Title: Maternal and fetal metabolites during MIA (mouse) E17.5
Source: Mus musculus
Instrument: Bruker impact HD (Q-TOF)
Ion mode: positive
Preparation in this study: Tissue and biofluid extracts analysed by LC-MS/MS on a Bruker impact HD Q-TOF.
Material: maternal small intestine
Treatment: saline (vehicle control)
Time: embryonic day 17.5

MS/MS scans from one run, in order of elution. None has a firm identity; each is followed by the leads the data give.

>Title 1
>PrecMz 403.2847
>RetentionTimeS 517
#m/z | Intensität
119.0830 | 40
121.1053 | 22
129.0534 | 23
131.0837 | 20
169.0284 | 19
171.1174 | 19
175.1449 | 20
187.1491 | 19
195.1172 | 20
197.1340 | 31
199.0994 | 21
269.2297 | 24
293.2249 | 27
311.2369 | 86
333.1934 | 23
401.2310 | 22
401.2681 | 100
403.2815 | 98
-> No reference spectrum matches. No confident formula.

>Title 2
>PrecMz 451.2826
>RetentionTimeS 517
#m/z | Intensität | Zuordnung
81.0692 | 7 | C6H9+
97.1001 | 4 | 
112.9973 | 11 | 
163.1505 | 4 | 
169.0262 | 72 | C4H10O5P+
187.0379 | 15 | 
265.2451 | 6 | 
299.7656 | 5 | 
339.2883 | 100 | C21H39O3+
340.2278 | 5 | 
340.2912 | 20 | 
351.6792 | 5 | 
406.1322 | 4 | 
432.9521 | 7 | 
433.2714 | 71 | C22H42O6P+ (loss of H2O)
434.2722 | 5 | 
435.2779 | 5 | 
451.2773 | 5 | precursor
-> Tentatively CCCCCCCCC=CCCCCCCCC(=O)OCC(O)COP(=O)(O)OC or a related isomer (C22H43O7P, [M+H]+). Confidence 0.50.
Ranked candidates for C22H43O7P [M+H]+: CCCCCCCCC=CCCCCCCCC(=O)OCC(O)COP(=O)(O)OC (40%) | CCCCCCCCC=CCCCCCCCC(=O)OC(CO)COP(=O)(O)OC (22%) | CCCCCCCCC=CCCCCCCCC(=O)OCC(O)COCP(=O)(O)O (5%) | other (33%)

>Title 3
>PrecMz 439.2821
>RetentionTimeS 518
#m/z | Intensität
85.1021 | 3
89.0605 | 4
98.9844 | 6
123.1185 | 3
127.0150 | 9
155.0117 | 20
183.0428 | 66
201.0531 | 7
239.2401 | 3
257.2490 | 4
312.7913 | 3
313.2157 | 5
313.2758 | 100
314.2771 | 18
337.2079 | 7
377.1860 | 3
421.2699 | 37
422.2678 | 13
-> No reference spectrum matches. No confident formula. Mass differences fit H2O to 421.2699.

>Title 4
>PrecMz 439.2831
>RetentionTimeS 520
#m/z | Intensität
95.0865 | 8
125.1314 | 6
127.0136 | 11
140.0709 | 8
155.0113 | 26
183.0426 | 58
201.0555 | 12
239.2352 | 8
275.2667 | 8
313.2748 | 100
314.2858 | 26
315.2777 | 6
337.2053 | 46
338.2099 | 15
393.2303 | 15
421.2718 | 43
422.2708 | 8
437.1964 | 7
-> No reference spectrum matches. No confident formula. Mass differences fit H2O to 421.2718. Low-mass fragments fit 140.0709 C7H10NO2+.

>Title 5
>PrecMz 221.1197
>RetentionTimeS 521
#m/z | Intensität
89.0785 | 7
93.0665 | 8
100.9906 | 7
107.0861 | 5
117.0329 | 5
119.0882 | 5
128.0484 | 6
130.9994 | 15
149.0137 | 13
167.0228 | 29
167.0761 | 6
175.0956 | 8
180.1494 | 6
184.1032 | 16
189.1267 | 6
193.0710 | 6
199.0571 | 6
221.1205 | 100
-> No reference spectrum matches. No confident formula. Mass differences fit C5H8O4 to 89.0785.

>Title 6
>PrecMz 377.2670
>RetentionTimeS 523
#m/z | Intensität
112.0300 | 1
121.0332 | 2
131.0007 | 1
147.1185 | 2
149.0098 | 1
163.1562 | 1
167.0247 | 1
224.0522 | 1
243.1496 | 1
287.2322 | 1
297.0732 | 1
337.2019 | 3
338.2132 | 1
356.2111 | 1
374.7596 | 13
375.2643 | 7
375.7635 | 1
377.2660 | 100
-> Ion formula C21H38NaO4+; adduct and structure open. Another ion of the same compound would help confirm this.

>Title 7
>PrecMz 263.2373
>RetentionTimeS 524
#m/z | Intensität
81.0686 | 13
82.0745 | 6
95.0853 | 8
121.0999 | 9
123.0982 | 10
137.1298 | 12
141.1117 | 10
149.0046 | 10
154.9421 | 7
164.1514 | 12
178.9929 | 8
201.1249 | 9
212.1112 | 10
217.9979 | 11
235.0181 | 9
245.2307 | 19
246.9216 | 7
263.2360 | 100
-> Ion formula C18H31O+; adduct and structure open. A better scan would help confirm this.

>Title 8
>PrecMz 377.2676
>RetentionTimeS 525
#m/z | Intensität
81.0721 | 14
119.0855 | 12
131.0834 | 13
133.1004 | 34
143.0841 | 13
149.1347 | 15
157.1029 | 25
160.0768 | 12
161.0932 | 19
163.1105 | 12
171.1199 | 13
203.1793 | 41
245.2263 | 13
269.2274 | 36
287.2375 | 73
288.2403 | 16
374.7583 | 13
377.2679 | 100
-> Ion formula probably C21H38NaO4+. Another ion of the same compound would help confirm this.

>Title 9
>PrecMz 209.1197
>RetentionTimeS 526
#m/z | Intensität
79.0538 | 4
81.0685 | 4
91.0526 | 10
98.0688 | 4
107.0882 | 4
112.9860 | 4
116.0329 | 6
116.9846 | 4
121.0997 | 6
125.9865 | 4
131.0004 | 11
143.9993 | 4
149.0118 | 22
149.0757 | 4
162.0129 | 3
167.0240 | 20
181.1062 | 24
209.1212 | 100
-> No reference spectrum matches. No confident formula.

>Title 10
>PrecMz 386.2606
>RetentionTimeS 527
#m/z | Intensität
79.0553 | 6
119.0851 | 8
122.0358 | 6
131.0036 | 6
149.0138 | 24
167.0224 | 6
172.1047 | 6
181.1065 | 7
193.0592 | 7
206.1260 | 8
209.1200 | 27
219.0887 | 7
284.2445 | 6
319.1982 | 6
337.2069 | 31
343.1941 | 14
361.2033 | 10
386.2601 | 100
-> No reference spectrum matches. No confident formula. Low-mass fragments fit 119.0851 C9H11+.

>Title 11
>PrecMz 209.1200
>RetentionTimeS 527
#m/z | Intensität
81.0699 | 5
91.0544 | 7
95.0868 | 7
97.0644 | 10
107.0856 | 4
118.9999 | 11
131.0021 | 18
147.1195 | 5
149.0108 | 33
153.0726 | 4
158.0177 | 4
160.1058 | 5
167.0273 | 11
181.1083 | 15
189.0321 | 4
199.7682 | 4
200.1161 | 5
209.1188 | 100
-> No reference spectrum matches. No confident formula.

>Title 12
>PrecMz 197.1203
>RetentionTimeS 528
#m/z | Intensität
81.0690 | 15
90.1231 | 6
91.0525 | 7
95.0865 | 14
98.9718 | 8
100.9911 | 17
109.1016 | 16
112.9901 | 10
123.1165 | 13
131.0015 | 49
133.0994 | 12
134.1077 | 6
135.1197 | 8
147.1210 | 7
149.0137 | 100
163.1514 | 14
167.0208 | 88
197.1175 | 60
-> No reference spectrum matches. No confident formula.

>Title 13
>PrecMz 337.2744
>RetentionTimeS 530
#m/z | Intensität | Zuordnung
79.0544 | 2 | C6H7+
81.0693 | 11 | C6H9+
83.0850 | 3 | C6H11+
91.0520 | 1 | 
93.0687 | 2 | 
95.0849 | 6 | C7H11+
97.0641 | 2 | C6H9O+
97.1007 | 3 | C7H13+
109.1016 | 5 | C8H13+
119.0847 | 3 | C9H11+
121.1016 | 3 | C9H13+
123.1156 | 3 | 
133.1012 | 2 | C10H13+
147.1155 | 2 | 
161.1333 | 1 | C12H17+
163.1466 | 2 | 
263.2360 | 3 | C18H31O+ (loss of C3H6O2)
337.2746 | 100 | precursor
-> Ion C21H37O3+, likely [M+H-H2O]+ of C21H38O4; structure open. Confidence 0.87.

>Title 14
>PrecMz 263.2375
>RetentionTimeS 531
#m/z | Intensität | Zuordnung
81.0699 | 10 | C6H9+
82.0733 | 4 | 
83.0836 | 4 | 
93.0668 | 4 | 
95.0857 | 12 | C7H11+
97.0994 | 4 | 
109.1002 | 15 | C8H13+
119.0828 | 6 | 
121.1042 | 4 | 
123.1179 | 5 | 
149.1362 | 4 | 
155.1421 | 4 | C10H19O+
161.1303 | 6 | 
163.1454 | 5 | 
175.1481 | 6 | C13H19+ (loss of C5H12O)
177.1657 | 4 | 
245.2256 | 27 | C18H29+ (loss of H2O)
263.2370 | 100 | precursor
-> Ion formula C18H31O+; adduct and structure open. A better scan would help confirm this. Confidence 0.96.

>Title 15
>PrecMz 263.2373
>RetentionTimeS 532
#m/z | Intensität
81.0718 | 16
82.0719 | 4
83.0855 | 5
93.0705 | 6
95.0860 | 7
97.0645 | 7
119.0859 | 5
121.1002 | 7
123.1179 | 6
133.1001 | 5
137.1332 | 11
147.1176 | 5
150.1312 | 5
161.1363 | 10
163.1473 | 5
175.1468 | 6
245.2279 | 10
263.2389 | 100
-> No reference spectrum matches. No confident formula. Low-mass fragments fit 119.0859 C9H11+, 97.0645 C6H9O+, 95.0860 C7H11+, 83.0855 C6H11+.

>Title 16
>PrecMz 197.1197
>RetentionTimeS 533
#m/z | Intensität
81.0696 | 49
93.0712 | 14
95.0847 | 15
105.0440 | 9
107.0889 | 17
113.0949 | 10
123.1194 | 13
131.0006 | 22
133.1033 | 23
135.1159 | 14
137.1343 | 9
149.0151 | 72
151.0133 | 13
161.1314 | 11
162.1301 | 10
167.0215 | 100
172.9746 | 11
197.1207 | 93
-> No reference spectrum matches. No confident formula. Mass differences fit CH2O2 + H2O to 133.1033, C2H2O3 to 123.1194.

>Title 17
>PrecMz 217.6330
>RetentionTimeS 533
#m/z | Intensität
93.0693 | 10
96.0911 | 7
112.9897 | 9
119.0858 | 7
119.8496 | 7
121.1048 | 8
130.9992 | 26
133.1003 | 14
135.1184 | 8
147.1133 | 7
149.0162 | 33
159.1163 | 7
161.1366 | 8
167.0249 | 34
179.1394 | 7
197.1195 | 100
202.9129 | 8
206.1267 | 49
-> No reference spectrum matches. No confident formula.

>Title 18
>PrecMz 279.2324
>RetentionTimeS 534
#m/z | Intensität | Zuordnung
81.0694 | 12 | C6H9+
95.0852 | 13 | C7H11+
109.1009 | 13 | C8H13+
110.1058 | 2 | 
111.1142 | 2 | 
123.1169 | 18 | C9H15+
135.1181 | 2 | 
137.1323 | 7 | C10H17+
151.1485 | 2 | C11H19+
179.1444 | 3 | 
181.1203 | 2 | 
195.1391 | 3 | 
209.1521 | 4 | 
223.1681 | 4 | 
237.1834 | 4 | 
243.2119 | 2 | 
261.2227 | 7 | 
279.2320 | 100 | precursor
-> Probably FA 18:3, C18H30O2, as [M+H]+. Confidence 0.79.

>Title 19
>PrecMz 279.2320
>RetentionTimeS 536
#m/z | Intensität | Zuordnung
81.0689 | 17 | C6H9+
95.0854 | 17 | C7H11+
109.1001 | 16 | 
111.1156 | 2 | 
123.1168 | 18 | C9H15+
137.1320 | 8 | C10H17+
151.1473 | 2 | C11H19+
165.1284 | 3 | 
167.1059 | 2 | C10H15O2+
179.1432 | 3 | C12H19O+
181.1218 | 2 | C11H17O2+ (loss of C7H14)
195.1365 | 3 | 
209.1524 | 3 | 
223.1658 | 3 | 
243.2130 | 2 | 
261.2209 | 4 | C18H29O+ (loss of H2O)
262.2292 | 2 | 
279.2324 | 100 | precursor
-> Probably FA 18:3, C18H30O2, as [M+H]+. Confidence 0.80.

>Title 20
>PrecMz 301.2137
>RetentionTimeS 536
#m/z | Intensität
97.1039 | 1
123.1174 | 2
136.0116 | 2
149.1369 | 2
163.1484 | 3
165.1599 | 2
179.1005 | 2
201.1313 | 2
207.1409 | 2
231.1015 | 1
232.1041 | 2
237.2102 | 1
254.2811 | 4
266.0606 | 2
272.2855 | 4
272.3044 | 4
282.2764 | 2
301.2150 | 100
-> Ion formula C18H30NaO2+; adduct and structure open. Another ion of the same compound would help confirm this.

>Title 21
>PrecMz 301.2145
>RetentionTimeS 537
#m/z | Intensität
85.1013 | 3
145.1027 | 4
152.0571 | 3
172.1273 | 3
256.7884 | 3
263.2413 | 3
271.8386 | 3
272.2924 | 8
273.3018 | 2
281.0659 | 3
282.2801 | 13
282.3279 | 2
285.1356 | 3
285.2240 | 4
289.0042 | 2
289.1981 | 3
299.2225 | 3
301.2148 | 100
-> Ion formula C18H30NaO2+; adduct and structure open. Another ion of the same compound would help confirm this.

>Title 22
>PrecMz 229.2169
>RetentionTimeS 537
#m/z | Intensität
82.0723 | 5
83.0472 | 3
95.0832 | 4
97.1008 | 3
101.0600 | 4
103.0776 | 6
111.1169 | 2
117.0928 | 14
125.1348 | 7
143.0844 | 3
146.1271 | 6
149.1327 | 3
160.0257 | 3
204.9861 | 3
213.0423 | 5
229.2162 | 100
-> Ion formula probably C14H29O2+.

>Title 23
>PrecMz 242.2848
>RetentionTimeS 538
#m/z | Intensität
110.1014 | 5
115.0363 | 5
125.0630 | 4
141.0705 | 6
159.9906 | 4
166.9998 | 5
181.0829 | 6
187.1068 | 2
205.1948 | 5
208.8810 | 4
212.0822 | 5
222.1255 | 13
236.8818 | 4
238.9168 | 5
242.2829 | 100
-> Ion formula probably C16H36N+. A better scan would help confirm this.

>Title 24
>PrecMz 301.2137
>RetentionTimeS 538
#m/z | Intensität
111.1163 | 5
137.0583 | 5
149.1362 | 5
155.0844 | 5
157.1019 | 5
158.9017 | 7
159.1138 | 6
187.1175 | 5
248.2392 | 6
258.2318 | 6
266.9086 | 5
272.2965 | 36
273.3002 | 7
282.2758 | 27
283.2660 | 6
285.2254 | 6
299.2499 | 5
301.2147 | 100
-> Ion formula C18H30NaO2+; adduct and structure open. Another ion of the same compound would help confirm this.

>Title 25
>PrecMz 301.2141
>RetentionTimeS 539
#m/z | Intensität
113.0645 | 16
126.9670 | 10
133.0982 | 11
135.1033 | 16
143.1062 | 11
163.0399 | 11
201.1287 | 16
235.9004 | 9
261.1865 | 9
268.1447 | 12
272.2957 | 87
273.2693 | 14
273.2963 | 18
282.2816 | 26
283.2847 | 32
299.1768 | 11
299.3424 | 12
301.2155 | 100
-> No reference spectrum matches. No confident formula. Low-mass fragments fit 143.1062 C8H15O2+.
